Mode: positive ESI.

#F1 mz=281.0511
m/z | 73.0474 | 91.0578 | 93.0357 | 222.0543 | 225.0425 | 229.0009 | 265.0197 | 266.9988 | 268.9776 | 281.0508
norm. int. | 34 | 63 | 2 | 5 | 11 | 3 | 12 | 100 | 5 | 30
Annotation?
Reads as siloxane background ion. Confidence 0.95. RT = 1.4 min

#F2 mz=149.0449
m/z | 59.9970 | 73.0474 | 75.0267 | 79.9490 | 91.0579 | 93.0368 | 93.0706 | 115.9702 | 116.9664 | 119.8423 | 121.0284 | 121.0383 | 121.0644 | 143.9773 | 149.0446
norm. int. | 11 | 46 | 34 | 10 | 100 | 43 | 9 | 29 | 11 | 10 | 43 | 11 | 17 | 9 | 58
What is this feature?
Formula: undetermined. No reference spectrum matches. RT = 1.3 min

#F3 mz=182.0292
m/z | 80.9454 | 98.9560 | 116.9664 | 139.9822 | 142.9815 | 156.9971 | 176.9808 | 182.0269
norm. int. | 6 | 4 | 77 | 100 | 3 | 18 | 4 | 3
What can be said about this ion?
Reads as inorganic or metal-containing ion. Confidence 0.80. RT = 1.4 min

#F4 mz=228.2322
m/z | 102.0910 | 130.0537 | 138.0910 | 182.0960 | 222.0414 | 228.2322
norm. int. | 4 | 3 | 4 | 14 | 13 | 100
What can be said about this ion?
Best ion formula, uncertain: C14H30NO+. This scan alone may not settle the call. RT = 1.1 min

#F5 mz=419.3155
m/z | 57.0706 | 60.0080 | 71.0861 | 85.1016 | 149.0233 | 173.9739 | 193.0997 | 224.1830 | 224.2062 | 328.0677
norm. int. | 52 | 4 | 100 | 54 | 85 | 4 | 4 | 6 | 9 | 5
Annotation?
Ion C26H43O4+, likely [M+H]+ of C26H42O4; structure open. Class: Benzene and substituted derivatives. Confidence 0.97. RT = 1.1 min.
Annotated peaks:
  57.0706 = C4H9+
  71.0861 = C5H11+
  85.1016 = C6H13+
  149.0233 = C8H5O3+
Candidates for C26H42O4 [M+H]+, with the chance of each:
  30% Diisononyl phthalate, CC(C)CCCCCCOC(=O)c1ccccc1C(=O)OCCCCCCC(C)C
  5% Bis(3,5,5-trimethylhexyl) phthalate, CC(CCOC(=O)c1ccccc1C(=O)OCCC(C)CC(C)(C)C)CC(C)(C)C
  3% bis(2,4-dimethylheptyl) benzene-1,2-dicarboxylate, CCCC(C)CC(C)COC(=O)c1ccccc1C(=O)OCC(C)CC(C)CCC
  62% something else

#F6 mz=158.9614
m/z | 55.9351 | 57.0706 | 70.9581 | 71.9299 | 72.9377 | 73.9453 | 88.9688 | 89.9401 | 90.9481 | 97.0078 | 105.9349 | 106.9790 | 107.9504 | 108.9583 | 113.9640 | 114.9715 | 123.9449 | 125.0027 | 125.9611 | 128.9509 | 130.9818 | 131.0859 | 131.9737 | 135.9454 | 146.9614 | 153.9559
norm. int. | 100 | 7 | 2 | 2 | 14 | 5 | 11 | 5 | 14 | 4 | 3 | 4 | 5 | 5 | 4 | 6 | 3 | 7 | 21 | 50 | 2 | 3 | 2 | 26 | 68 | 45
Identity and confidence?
Reads as inorganic or metal-containing ion. Confidence 0.80. RT = 1.0 min

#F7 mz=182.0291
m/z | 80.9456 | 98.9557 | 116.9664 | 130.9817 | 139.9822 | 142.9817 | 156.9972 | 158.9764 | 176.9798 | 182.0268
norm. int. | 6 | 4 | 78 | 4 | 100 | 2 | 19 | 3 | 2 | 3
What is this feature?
Reads as inorganic or metal-containing ion. Confidence 0.80. RT = 1.1 min

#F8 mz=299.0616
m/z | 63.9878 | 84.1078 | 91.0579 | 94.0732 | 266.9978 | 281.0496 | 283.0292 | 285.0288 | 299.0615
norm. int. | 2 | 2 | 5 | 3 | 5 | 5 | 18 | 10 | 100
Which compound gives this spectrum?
Reads as metal adduct ion. Confidence 0.52. RT = 1.2 min

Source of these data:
Listed for the study as a whole: Botrytis cinerea, Bacillus subtilis
Instrument: Q Exactive HF
Method: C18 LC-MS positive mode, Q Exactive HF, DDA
Data set: Botrytis-Bacillus - Interaction
Tags: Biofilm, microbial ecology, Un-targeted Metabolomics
